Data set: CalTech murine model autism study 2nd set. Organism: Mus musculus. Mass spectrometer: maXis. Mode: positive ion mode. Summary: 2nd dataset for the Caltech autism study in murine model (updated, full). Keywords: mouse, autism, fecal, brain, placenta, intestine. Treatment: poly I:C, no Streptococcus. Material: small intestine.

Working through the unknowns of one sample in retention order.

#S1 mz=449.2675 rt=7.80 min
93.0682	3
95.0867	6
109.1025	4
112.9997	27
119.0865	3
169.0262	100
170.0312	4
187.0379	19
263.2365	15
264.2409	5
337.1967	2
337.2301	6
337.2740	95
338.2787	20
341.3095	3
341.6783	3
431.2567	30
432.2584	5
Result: Tentatively CCCCCC=CCC=CCCCCCCCC(=O)OCC(O)COP(=O)(O)OC or a related isomer (C22H41O7P, [M+H]+). Likely class: Glycerophospholipids.
Ranked candidates for C22H41O7P [M+H]+: CCCCCC=CCC=CCCCCCCCC(=O)OCC(O)COP(=O)(O)OC 34%; CCCCCC=CCC=CCCCCCCCC(=O)OC(CO)COP(=O)(O)OC (in silico) 4%; not listed 62%
Fragment ions: 112.9997 CH6O4P+; 169.0262 C4H10O5P+; 263.2365 C18H31O+ loss of C4H11O6P; 337.2740 C21H37O3+ loss of CH5O4P; 431.2567 C22H40O6P+ loss of H2O

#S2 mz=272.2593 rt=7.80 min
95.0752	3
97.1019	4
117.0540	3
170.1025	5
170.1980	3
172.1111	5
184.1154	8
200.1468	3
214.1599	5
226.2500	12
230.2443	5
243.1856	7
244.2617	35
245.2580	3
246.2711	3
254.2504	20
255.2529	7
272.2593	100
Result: The ion is C16H34NO2+. This scan alone may not settle the call.

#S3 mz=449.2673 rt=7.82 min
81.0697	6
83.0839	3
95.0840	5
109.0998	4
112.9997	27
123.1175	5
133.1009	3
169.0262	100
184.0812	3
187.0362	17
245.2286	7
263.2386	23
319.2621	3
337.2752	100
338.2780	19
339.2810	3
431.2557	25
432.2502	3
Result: The ion is C22H42O7P+.
Fragment ions: 81.0697 C6H9+; 112.9997 CH6O4P+; 123.1175 C9H15+; 169.0262 C4H10O5P+; 187.0362 C4H12O6P+; 431.2557 C22H40O6P+ loss of H2O

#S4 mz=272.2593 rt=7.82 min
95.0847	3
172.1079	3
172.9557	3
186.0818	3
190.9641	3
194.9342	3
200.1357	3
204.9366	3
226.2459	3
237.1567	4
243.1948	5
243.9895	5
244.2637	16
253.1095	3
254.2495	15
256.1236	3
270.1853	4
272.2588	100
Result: Tentative composition C16H34NO2+.

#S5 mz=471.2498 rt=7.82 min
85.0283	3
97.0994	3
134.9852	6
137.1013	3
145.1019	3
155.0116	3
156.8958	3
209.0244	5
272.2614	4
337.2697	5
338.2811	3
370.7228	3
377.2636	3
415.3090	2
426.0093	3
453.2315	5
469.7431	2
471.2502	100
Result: Tentative composition C22H41NaO7P+. Another ion of the same compound would help confirm this.

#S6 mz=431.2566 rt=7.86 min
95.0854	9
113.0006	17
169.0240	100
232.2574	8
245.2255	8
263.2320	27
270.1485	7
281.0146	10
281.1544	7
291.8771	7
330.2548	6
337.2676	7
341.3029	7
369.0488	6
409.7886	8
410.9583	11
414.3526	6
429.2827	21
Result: Low-mass fragments fit 169.0240 C6H5N2O4+, 95.0854 C7H11+.

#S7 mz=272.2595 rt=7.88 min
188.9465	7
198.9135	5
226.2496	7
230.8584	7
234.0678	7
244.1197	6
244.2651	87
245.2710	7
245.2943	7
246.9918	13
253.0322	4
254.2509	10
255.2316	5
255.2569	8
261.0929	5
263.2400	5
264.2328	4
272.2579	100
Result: The ion is C16H34NO2+. This scan alone may not settle the call.

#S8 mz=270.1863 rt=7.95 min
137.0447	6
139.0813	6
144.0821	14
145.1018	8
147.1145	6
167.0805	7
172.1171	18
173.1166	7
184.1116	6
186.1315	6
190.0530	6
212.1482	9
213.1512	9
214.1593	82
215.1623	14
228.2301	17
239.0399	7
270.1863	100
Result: Likely formula C18H23NO ([M+H]+, ion C18H24NO+). This scan alone may not settle the call.
Fragment ions: 145.1018 C11H13+ loss of C7H11NO; 184.1116 C13H14N+ loss of C5H10O; 213.1512 C15H19N+•; 214.1593 C15H20N+ loss of C3H4O; 270.1863 C18H24NO+ precursor
